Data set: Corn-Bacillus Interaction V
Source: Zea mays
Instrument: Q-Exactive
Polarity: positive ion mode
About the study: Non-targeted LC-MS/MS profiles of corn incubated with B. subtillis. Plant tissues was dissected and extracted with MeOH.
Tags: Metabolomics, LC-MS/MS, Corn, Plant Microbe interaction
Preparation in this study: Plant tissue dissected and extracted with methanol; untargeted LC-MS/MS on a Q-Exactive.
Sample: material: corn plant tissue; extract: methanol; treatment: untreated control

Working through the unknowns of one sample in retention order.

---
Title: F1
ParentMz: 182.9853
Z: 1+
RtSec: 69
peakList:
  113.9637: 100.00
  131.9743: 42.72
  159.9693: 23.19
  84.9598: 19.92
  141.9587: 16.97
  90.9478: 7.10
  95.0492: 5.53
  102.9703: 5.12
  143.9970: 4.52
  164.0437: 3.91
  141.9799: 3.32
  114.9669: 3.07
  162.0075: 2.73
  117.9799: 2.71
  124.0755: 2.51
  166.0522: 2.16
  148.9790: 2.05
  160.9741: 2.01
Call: Reads as inorganic or metal-containing ion. Estimated probability 0.80.

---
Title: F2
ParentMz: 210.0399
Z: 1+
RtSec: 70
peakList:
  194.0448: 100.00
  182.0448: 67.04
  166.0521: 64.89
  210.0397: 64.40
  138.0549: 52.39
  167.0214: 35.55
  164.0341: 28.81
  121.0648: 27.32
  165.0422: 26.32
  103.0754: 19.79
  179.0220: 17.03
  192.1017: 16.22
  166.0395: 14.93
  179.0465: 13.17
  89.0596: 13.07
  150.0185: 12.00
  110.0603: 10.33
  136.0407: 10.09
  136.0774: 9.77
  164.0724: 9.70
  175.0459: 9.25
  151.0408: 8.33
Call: Tentative composition C9H8NO5+.

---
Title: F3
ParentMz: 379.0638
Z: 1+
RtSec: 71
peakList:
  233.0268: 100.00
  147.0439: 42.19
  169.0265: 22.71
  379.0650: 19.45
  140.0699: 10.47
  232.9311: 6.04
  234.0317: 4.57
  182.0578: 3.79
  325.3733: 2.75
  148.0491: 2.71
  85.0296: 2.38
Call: [M+Na]+ of C15H16O10; best candidate, uncertain: Coumaroyl + C6H9O8, O=C(C=Cc1ccc(O)cc1)OC(C(=O)O)C(O)C(O)C(O)C(=O)O. Estimated probability 0.65.
Candidates for C15H16O10 [M+Na]+, with the chance of each: Coumaroyl + C6H9O8, O=C(C=Cc1ccc(O)cc1)OC(C(=O)O)C(O)C(O)C(O)C(=O)O (65%); something else (35%)
Peaks: 147.0439 = C9H7O2+; 169.0265 = C9H6NaO2+; 233.0268 = C6H10NaO8+; 379.0650 = C15H16NaO10+ (precursor)

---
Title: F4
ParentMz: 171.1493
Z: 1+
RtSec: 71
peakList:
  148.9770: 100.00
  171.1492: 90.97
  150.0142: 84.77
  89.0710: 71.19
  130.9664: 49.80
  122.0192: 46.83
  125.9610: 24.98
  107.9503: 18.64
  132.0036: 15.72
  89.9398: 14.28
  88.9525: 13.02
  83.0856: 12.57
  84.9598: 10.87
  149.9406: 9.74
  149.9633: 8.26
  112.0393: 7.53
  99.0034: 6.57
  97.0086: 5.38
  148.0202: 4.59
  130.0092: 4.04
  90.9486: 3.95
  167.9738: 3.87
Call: Tentative composition C9H19N2O+. A better scan would help confirm this. Much of the strong signal is not assigned to this ion.

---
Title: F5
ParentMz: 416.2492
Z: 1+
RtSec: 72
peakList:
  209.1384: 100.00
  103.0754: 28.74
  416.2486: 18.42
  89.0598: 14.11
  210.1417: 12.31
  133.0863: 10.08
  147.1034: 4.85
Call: Tentative composition C17H38NO10+. This spectrum alone may not be enough to confirm it. Estimated probability 0.71.
Peaks: 89.0598 = C4H9O2+; 103.0754 = C5H11O2+; 133.0863 = C6H13O3+; 209.1384 = C9H21O5+; 416.2486 = C17H38NO10+ (precursor)

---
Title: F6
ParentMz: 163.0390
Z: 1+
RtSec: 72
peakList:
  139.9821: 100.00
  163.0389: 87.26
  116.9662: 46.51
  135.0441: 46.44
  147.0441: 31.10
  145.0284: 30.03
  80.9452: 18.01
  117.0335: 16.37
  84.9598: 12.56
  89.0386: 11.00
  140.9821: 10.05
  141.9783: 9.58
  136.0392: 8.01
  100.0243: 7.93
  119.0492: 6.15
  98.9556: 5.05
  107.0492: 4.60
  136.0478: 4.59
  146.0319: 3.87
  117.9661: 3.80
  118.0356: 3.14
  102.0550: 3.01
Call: Tentative composition C9H7O3+.

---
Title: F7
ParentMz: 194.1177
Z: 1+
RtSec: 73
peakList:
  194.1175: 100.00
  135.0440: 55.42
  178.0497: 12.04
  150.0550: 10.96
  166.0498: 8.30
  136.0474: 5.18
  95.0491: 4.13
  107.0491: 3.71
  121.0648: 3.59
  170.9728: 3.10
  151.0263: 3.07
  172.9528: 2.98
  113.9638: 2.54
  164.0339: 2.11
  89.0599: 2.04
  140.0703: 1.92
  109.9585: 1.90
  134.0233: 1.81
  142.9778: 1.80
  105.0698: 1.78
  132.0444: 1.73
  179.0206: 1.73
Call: Ion C11H16NO2+, likely [M+H]+ of C11H15NO2; structure open. Estimated probability 0.71.
Peaks: 95.0491 = C6H7O+ loss of C5H9NO; 107.0491 = C7H7O+ loss of C4H9NO; 121.0648 = C8H9O+ loss of C3H7NO; 135.0440 = C8H7O2+ loss of C3H9N; 150.0550 = C8H8NO2+ loss of C3H8; 194.1175 = C11H16NO2+ (precursor)

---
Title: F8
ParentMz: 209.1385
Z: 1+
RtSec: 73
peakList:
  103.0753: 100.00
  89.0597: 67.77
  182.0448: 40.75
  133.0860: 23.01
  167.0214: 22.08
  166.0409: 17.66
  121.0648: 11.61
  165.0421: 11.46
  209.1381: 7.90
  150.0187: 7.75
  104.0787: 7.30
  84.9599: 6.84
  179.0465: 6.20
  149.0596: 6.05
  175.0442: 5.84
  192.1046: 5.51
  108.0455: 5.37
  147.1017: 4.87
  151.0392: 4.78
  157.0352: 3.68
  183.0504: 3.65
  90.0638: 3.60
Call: [M+H]+ of C9H20O5; best candidate, uncertain: COCCOCCOCCOCCO. Class: Organooxygen compounds. Estimated probability 0.50.
Candidates for C9H20O5 [M+H]+, with the chance of each: COCCOCCOCCOCCO (50%); something else (50%)
Peaks: 89.0597 = C4H9O2+; 103.0753 = C5H11O2+; 121.0648 = C8H9O+ loss of CH12O4; 133.0860 = C6H13O3+ loss of C3H8O2; 147.1017 = C7H15O3+ loss of C2H6O2; 209.1381 = C9H21O5+ (precursor)

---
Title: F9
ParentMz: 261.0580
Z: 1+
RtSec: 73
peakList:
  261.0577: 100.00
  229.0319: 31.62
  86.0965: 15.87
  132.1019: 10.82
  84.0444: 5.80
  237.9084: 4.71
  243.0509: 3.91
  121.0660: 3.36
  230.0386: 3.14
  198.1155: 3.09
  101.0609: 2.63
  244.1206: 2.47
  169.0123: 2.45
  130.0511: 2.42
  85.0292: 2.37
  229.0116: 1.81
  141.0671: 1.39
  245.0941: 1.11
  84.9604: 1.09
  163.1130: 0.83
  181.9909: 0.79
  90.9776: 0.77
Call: Losses from the precursor: CH4O to 229.0319. By mass alone: 85.0292 C4H5O2+, 84.0444 C4H6NO+. Possible markers: 84.0444 (glutamate or glutamine fragment). Formula: undetermined. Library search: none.

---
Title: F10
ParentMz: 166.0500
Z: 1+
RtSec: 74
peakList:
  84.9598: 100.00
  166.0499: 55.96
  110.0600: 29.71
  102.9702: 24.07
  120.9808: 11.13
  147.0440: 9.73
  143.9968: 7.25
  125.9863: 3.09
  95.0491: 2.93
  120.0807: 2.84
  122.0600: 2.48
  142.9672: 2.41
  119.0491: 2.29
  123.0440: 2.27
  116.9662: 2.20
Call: Tentative composition C8H8NO3+. Possibly formed in the source. Much of the strong signal is not assigned to this ion.

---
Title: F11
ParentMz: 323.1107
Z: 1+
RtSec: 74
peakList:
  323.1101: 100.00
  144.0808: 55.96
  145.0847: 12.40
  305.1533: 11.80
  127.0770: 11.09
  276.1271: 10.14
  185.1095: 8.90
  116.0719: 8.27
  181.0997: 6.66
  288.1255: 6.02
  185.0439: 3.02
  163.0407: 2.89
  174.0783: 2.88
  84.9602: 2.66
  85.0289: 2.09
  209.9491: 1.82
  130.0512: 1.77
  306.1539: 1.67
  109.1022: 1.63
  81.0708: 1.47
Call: Composition C14H20NaO7+; not identified further. Another ion of the same compound would help confirm this.

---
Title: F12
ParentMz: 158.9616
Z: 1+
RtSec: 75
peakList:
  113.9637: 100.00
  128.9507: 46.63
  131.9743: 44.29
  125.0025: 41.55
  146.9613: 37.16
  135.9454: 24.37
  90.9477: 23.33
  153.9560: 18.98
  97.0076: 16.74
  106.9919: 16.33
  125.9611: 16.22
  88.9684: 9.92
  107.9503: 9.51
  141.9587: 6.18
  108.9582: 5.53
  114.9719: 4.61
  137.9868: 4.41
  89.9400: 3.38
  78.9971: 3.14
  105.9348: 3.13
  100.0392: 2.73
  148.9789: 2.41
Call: Reads as inorganic or metal-containing ion. Estimated probability 0.80.

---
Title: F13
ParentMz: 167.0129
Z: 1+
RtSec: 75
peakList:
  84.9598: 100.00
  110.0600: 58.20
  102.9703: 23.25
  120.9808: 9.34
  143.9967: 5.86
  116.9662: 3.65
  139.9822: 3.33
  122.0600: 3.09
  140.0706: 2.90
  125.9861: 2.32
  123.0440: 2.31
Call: Reads as calcium adduct ion (CaC5H7N2O2+). Estimated probability 0.83.

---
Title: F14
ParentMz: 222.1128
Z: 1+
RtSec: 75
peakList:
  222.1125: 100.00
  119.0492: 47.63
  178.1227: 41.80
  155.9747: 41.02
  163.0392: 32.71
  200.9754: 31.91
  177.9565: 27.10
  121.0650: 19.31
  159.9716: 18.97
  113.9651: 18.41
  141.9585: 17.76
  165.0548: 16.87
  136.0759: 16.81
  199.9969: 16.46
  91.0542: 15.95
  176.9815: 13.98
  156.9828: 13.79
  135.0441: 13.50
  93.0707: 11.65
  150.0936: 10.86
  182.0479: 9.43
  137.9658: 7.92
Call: Composition C12H16NO3+; not identified further.

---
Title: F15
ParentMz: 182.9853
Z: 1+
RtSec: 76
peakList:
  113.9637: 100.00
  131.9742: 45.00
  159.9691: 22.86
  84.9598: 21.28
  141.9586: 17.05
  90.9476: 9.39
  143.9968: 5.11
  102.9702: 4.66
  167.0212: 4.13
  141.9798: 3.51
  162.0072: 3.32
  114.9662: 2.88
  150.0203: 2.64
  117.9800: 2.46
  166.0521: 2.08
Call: Reads as inorganic or metal-containing ion. Estimated probability 0.80.
